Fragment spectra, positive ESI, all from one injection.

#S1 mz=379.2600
95.0487 (5) C6H7O+
107.0853 (4) C8H11+
109.0646 (6) C7H9O+
119.0853 (4) C9H11+
269.1521 (7) C18H21O2+
297.1475 (6)
315.1587 (10)
333.1680 (6)
343.1523 (6)
343.1906 (4)
361.1623 (14)
361.2475 (29) C21H33N2O3+
362.1616 (5)
379.2574 (100) C21H35N2O4+ (precursor)
-> Tentative composition C21H35N2O4+. Retention 6.4 min.

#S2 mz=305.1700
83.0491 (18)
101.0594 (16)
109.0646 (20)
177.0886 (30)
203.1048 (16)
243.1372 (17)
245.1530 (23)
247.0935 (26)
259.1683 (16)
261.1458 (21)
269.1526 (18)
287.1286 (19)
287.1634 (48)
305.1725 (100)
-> By mass alone: 109.0646 C7H9O+, 101.0594 C5H9O2+, 83.0491 C5H7O+. Retention 6.5 min.

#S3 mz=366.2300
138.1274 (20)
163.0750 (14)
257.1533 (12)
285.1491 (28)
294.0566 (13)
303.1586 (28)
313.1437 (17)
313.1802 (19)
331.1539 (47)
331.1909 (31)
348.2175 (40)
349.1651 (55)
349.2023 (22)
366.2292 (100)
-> Precursor loses NH3 to 349.2023. By mass alone: 138.1274 C9H16N+. Retention 6.9 min.

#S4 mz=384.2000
99.0803 (5) C6H11O+
115.0752 (7) C6H11O2+
117.0908 (100) C6H13O2+
175.1326 (37) C9H19O3+
233.1740 (11) C12H25O4+
243.1371 (5) C16H19O2+
257.1529 (5) C17H21O2+
285.1478 (10) C18H21O3+
303.1582 (13) C18H23O4+
321.1694 (10) C18H25O5+
331.1535 (14) C19H23O5+
349.1641 (21) C19H25O6+
367.1747 (12) C19H27O7+
367.2681 (28)
-> C19H30NO7+; most likely C19H26O7 as [M+NH4]+. No structure assigned. Retention 6.3 min.

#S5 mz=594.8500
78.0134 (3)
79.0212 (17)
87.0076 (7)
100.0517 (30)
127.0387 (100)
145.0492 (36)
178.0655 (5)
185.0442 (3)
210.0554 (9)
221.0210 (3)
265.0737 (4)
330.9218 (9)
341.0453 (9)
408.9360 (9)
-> By mass alone: 127.0387 C6H7O3+, 87.0076 C3H3O3+. Retention 6.5 min.

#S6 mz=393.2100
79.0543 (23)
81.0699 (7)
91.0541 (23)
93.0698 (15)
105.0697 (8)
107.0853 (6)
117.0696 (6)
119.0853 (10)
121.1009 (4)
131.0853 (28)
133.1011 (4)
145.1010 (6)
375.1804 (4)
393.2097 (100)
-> Ranked ion formulas (unconfirmed): C18H33O9+ (96% of fragment height). By mass alone: 131.0853 C10H11+, 119.0853 C9H11+, 117.0696 C9H9+, 107.0853 C8H11+, 105.0697 C8H9+, 93.0698 C7H9+, 91.0541 C7H7+, 81.0699 C6H9+, 79.0543 C6H7+. Commonly read as 91.0541 (benzyl or tropylium), though other structures fit. Retention 6.8 min.

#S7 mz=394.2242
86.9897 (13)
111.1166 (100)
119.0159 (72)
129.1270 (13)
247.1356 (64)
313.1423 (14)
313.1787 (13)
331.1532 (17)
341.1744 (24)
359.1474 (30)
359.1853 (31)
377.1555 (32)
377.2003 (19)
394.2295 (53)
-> By mass alone: 129.1270 C8H17O+, 111.1166 C8H15+. Retention 6.6 min.

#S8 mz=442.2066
315.1579 (30) C19H23O4+
343.1535 (31) C20H23O5+
343.1900 (41)
361.1633 (61) C20H25O6+
361.2011 (31)
371.1869 (58)
379.1738 (52) C20H27O7+
389.1523 (69)
389.2029 (47) C18H31NO8+•
395.9736 (34)
401.1572 (29)
407.1641 (100)
407.2095 (36)
424.1673 (31)
-> The ion is C21H32NO9+. Retention 6.3 min.

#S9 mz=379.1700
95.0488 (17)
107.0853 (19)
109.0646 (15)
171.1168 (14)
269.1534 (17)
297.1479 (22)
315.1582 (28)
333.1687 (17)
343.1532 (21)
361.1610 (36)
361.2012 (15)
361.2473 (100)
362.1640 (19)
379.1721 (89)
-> By mass alone: 171.1168 C13H15+, 109.0646 C7H9O+, 107.0853 C8H11+, 95.0488 C6H7O+. Retention 6.3 min.

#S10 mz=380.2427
165.0904 (5) C10H13O2+
197.1317 (7) C15H17+
215.1429 (5) C15H19O+
219.1380 (6) C14H19O2+
233.1527 (5) C15H21O2+
251.1636 (56) C15H23O3+
261.1476 (10) C16H21O3+
279.1581 (100) C16H23O4+
299.1617 (5)
317.1738 (5) C19H25O4+
327.1581 (10)
345.1688 (16)
363.1417 (5)
363.1795 (11)
-> Tentative composition C21H34NO5+. The call may need more than this one scan. Retention 6.4 min.

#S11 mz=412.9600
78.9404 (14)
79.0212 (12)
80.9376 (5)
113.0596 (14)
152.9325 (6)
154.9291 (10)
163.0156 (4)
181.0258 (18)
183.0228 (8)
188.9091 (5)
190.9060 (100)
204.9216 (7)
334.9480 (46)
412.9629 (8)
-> Likely inorganic or metal-containing ion. Retention 6.9 min.

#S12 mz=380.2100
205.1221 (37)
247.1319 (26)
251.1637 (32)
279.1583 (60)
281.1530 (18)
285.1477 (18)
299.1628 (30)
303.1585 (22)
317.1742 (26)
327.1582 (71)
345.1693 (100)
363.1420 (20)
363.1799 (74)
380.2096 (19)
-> Unassigned. Retention 6.4 min.

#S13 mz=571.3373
94.0625 (4)
105.0669 (5)
133.0615 (5) C4H9N2O3+
150.0877 (9)
150.1242 (4)
178.1187 (12)
196.1293 (5)
318.2421 (6) C20H32NO2+
450.2984 (5) C29H40NO3+
468.3081 (5) C29H42NO4+
485.3379 (4) C29H45N2O4+
509.3365 (12) C31H45N2O4+
527.3467 (100) C31H47N2O5+
571.3373 (28) C32H47N2O7+ (precursor)
-> C32H47N2O7+; most likely C32H46N2O7 as [M+H]+. No structure assigned. Retention 6.8 min.

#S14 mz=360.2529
107.0855 (6) C8H11+
109.0646 (6) C7H9O+
109.1011 (7) C8H13+
135.0800 (7) C9H11O+
279.1583 (7)
289.1433 (6)
297.1688 (7)
307.1534 (11)
307.1895 (8)
319.1519 (8)
325.1682 (11)
328.2263 (9) C21H30NO2+
342.2075 (10)
360.2524 (100) C22H34NO3+ (precursor)
-> C22H34NO3+; most likely C22H33NO3 as [M+H]+. No structure assigned. Retention 6.3 min.

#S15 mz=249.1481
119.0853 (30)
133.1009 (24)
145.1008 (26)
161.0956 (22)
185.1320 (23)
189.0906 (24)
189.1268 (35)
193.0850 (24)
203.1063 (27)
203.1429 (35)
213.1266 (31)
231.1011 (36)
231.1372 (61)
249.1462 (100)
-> Precursor loses H2O to 231.1372, 2 H2O to 213.1266, CH2O2 to 203.1429, C2H4O2 to 189.1268. By mass alone: 119.0853 C9H11+. Retention 6.9 min.

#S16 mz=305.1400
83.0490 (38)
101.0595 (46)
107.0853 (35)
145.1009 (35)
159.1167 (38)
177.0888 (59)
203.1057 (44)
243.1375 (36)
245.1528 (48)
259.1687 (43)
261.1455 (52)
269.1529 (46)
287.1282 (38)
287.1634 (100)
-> Precursor loses H2O to 287.1282. By mass alone: 159.1167 C12H15+, 107.0853 C8H11+, 101.0595 C5H9O2+, 83.0490 C5H7O+. Retention 6.5 min.

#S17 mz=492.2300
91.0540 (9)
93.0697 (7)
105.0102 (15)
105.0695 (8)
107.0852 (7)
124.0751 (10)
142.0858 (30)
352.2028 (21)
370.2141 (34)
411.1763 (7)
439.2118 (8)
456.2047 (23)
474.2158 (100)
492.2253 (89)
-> By mass alone: 107.0852 C8H11+, 105.0695 C8H9+, 93.0697 C7H9+, 91.0540 C7H7+. Retention 6.5 min.

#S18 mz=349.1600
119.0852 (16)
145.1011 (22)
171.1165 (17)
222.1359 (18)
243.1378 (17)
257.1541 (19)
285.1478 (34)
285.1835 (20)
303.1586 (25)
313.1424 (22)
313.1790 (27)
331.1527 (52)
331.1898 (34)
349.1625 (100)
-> By mass alone: 171.1165 C13H15+, 119.0852 C9H11+. Retention 6.3 min.

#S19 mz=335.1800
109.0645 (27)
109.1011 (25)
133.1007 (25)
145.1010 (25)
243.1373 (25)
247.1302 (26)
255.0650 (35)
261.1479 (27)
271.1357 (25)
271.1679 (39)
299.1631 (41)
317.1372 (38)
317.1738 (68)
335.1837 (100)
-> Likely calcium adduct ion: CaC14H33NO3S+. Retention 6.4 min.

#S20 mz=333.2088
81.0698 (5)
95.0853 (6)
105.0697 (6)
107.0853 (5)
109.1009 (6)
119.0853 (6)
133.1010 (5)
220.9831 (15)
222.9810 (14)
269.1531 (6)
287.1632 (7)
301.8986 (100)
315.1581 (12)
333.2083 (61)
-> By mass alone: 119.0853 C9H11+, 109.1009 C8H13+, 105.0697 C8H9+, 95.0853 C7H11+. Retention 6.2 min.

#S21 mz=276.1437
87.0439 (21) C4H7O2+
95.0856 (2)
109.1009 (3)
135.0795 (2)
155.0700 (100) C8H11O3+
173.0807 (16) C8H13O4+
178.1348 (6)
230.1173 (14)
231.1197 (5)
235.1321 (5)
241.1049 (10)
258.1123 (12)
258.1484 (6)
259.1158 (47)
-> Tentative composition C12H22NO6+. A better scan would help confirm this. Retention 6.8 min.

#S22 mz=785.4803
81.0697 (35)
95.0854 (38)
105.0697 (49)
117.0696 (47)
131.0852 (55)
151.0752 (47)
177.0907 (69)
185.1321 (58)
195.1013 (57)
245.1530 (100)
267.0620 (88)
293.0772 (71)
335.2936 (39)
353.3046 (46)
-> By mass alone: 131.0852 C10H11+, 117.0696 C9H9+, 105.0697 C8H9+, 95.0854 C7H11+, 81.0697 C6H9+. Retention 6.7 min.

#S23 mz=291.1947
85.0647 (37) C5H9O+
107.0854 (15) C8H11+
124.0755 (100)
145.1008 (14)
157.1010 (17) C12H13+
171.1164 (15) C13H15+
175.1113 (13) C12H15O+
189.1269 (22) C13H17O+
207.1376 (33) C13H19O2+
231.1373 (13) C15H19O2+
245.1527 (18) C16H21O2+
273.1485 (20)
273.1841 (78) C18H25O2+
291.1947 (39) C18H27O3+ (precursor)
-> The ion is C18H27O3+. Retention 6.7 min.

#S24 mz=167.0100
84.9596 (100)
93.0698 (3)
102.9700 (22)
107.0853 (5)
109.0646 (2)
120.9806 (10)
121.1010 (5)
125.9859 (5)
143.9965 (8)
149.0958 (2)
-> Likely calcium adduct ion: CaC3H8N2O2Na+. Retention 6.4 min.

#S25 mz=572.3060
111.0440 (59) C6H7O2+
133.1010 (48)
143.0700 (43) C7H11O3+
145.1010 (36)
153.0543 (49) C8H9O3+
155.0701 (57) C8H11O3+
169.0858 (59) C9H13O3+
171.1164 (38) C13H15+
173.0809 (65) C8H13O4+
219.1010 (60) C13H15O3+
245.1162 (36) C15H17O3+
287.1631 (66) C18H23O3+
441.2268 (74) C26H33O6+
459.2373 (100) C26H35O7+
-> C28H46NO11+; most likely C28H42O11 as [M+NH4]+. No structure assigned. Retention 6.6 min.

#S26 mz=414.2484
83.0490 (40) C5H7O+
95.0489 (34) C6H7O+
95.0853 (30) C7H11+
109.0646 (33) C7H9O+
123.0802 (26) C8H11O+
125.0594 (38) C7H9O2+
137.0956 (25) C9H13O+
139.1114 (26) C9H15O+
143.0700 (42) C7H11O3+
165.0907 (64) C10H13O2+
183.1012 (100) C10H15O3+
201.1115 (31) C10H17O4+
207.1009 (25) C12H15O3+
214.1431 (31) C11H20NO3+
-> C21H36NO7+; most likely C21H35NO7 as [M+H]+. No structure assigned. Retention 6.9 min.

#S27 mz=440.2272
234.1484 (31) C14H20NO2+
341.1742 (40) C21H25O4+
359.1474 (37) C20H23O6+
359.1853 (49) C21H27O5+
369.1686 (39) C22H25O5+
377.1548 (27)
377.1981 (26)
387.1319 (28)
387.1811 (67) C22H27O6+
405.1505 (37)
405.1946 (100)
423.1622 (34)
423.2025 (32) C22H31O8+
440.2283 (33) C22H34NO8+ (precursor)
-> The ion is C22H34NO8+. A better scan would help confirm this. Retention 6.2 min.

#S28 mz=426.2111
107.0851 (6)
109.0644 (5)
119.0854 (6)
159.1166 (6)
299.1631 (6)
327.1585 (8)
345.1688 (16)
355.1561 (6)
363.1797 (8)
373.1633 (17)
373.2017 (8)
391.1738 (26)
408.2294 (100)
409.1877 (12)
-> C21H32NO8+; most likely C21H28O8 as [M+NH4]+. No structure assigned. Much of the strong signal is not assigned to this ion. Retention 6.3 min.

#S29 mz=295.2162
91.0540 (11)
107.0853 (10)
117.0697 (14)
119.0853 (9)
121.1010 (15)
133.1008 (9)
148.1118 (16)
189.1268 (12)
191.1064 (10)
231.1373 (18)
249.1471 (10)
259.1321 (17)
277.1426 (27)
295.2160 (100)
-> Tentative composition C20H27N2+. Retention 6.8 min.
